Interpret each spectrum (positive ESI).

{"spectrum_id": 1, "selected_ion_mz": 679.3027, "mz": [143.070, 203.091, 279.141, 221.100, 113.061, 185.080, 97.028, 155.071, 383.159, 127.076, 492.168, 81.033, 144.067, 111.040, 329.165, 167.068, 280.133, 259.051, 484.173, 555.187, 346.139, 350.127, 130.058, 85.026, 84.042, 87.044, 103.039, 243.125], "int": [100, 60, 48, 37, 36, 26, 23, 19, 10, 10, 9, 8, 8, 6, 6, 6, 6, 5, 5, 5, 5, 5, 5, 5, 4, 4, 4, 4], "ann": ["C7H11O3+", "C9H15O5+", "", "C9H17O6+", "C6H9O2+", "C9H13O4+", "C5H5O2+", "", "", "C7H11O2+", "", "C5H5O+", "", "", "", "", "", "", "", "", "", "", "", "", "", "C4H7O2+", "C4H7O3+", ""]}
Call: C27H51O19+; most likely C27H50O19 as [M+H]+. No structure assigned. Retention 2.2 min.

{"spectrum_id": 2, "selected_ion_mz": 302.1966, "mz": [302.196, 102.091, 103.093, 123.117, 185.168, 86.097, 124.123, 128.092, 101.023, 116.069, 213.167, 195.118, 143.063, 227.068, 259.152, 159.111, 107.054, 273.035, 166.086, 234.043, 102.060, 258.130, 175.122, 179.073, 291.073, 187.109, 240.066, 203.091], "int": [100, 34, 12, 12, 10, 8, 6, 5, 4, 4, 3, 3, 3, 3, 3, 3, 3, 3, 3, 3, 2, 2, 2, 2, 2, 2, 2, 2], "ann": ["precursor", "C5H12NO+", "", "C9H15+", "", "C5H12N+", "", "", "C4H5O3+", "", "", "", "", "", "", "", "", "", "C9H12NO2+", "", "", "", "", "", "", "", "", "C9H15O5+"]}
Call: Tentative composition C15H28NO5+. Retention 2.2 min.
Ranked candidates for C15H27NO5 [M+H]+: CCON1C(C)(C)CC(OC(=O)CCC(=O)O)CC1(C)C 0.07 | CC1(C)CC(OC(=O)CCC(=O)O)CC(C)(C)N1CCO 0.05 | other 0.88

{"spectrum_id": 3, "selected_ion_mz": 858.3820, "mz": [221.103, 143.070, 203.092, 279.144, 441.198, 185.080, 383.160, 97.030, 222.107, 440.154, 145.052, 661.292, 204.095, 280.148, 643.247, 545.212, 163.061, 325.114, 155.054, 85.030, 499.232, 405.134, 443.203, 144.072, 243.079, 539.181, 173.078, 261.133], "int": [100, 97, 80, 55, 48, 35, 33, 20, 19, 16, 16, 15, 14, 14, 12, 10, 10, 10, 8, 8, 8, 8, 8, 7, 7, 7, 7, 7], "ann": ["C9H17O6+", "C7H11O3+", "C9H15O5+", "C12H23O7+", "C18H33O12+", "C9H13O4+", "", "", "", "C20H26NO10+", "", "C27H49O18+", "", "", "", "", "", "", "C4H11O6+", "", "", "C24H21O6+", "", "", "C18H11O+", "C18H35O18+", "", "C12H21O6+"]}
Call: Tentative composition C33H64NO24+. This ion alone may not settle the call. Retention 2.1 min.

{"spectrum_id": 4, "selected_ion_mz": 858.3836, "mz": [221.103, 203.092, 143.071, 441.196, 279.142, 185.084, 383.153, 643.244, 186.084, 97.029, 145.049, 85.029, 144.075, 113.059, 127.038, 442.206, 603.246, 222.105, 684.272, 204.098, 111.046, 155.068, 661.292, 481.187, 350.120, 129.051, 545.217, 167.070], "int": [100, 65, 63, 60, 43, 25, 22, 15, 14, 13, 13, 12, 12, 11, 11, 11, 10, 9, 9, 9, 8, 8, 8, 8, 7, 7, 7, 6], "ann": ["C9H17O6+", "C9H15O5+", "", "C18H33O12+", "C12H23O7+", "C12H11NO+•", "C15H27O11+", "", "", "C5H5O2+", "C6H9O4+", "", "", "C6H9O2+", "C6H7O3+", "C21H32NO9+", "C24H43O17+", "", "", "", "", "", "C27H49O18+", "", "", "", "", "C9H11O3+"]}
Call: Tentative composition C33H64NO24+. This ion alone may not settle the call. Retention 2.2 min.

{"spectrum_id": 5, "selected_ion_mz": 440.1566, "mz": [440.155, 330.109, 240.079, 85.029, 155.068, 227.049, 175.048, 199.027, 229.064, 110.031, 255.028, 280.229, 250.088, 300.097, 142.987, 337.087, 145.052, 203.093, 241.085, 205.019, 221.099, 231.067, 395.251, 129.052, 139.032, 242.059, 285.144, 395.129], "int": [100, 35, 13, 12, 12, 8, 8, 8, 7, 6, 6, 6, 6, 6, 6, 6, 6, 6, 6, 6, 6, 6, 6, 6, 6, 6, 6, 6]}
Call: By mass alone: 85.029 C4H5O2+. Retention 2.2 min.

{"spectrum_id": 6, "selected_ion_mz": 229.1550, "mz": [116.070, 229.155, 86.097, 185.166, 149.067, 143.947, 84.081, 132.106, 186.954, 152.104, 204.953, 203.172, 212.119, 87.100, 136.079], "int": [100, 85, 80, 12, 8, 6, 6, 6, 5, 4, 4, 4, 4, 3, 3], "ann": ["C5H10NO2+", "precursor", "C5H12N+", "", "", "", "C5H10N+", "", "", "", "", "", "", "", ""]}
Call: C11H21N2O3+; most likely C11H20N2O3 as [M+H]+. No structure assigned. A better scan would help confirm this. Retention 2.1 min.
Ranked candidates for C11H20N2O3 [M+H]+: H-Ile-Pro-OH, CCC(C)C(N)C(=O)N1CCCC1C(=O)O 0.16 | Leucylproline, CC(C)CC(N)C(=O)N1CCCC1C(=O)O 0.12 | other 0.72

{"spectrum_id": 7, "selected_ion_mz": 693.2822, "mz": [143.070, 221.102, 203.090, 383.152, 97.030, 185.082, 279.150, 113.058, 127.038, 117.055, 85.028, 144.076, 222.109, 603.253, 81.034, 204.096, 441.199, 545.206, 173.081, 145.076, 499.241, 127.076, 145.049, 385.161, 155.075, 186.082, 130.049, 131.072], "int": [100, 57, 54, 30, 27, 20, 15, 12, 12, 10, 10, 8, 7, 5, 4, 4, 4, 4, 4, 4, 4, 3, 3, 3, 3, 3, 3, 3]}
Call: By mass alone: 143.070 C7H11O3+, 117.055 C5H9O3+, 85.028 C4H5O2+. Retention 2.2 min.

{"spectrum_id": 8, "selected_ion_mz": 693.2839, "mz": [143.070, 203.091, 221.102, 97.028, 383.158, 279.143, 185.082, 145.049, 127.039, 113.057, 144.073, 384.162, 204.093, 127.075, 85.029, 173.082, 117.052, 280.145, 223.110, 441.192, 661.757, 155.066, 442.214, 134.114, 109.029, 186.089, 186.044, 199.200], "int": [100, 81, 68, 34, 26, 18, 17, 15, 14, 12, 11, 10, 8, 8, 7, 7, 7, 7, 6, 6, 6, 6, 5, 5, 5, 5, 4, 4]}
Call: By mass alone: 143.070 C7H11O3+. Retention 2.2 min.

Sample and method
Sample origin: Homo sapiens
Instrument: maXis
Study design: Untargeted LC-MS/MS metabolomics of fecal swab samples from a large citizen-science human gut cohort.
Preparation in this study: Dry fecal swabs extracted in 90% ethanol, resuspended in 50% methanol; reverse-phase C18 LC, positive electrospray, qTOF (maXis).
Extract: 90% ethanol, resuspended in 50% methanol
Clinical group: healthy
Material: feces
Title: AmericanGut3K dataset
Tags: Fecal
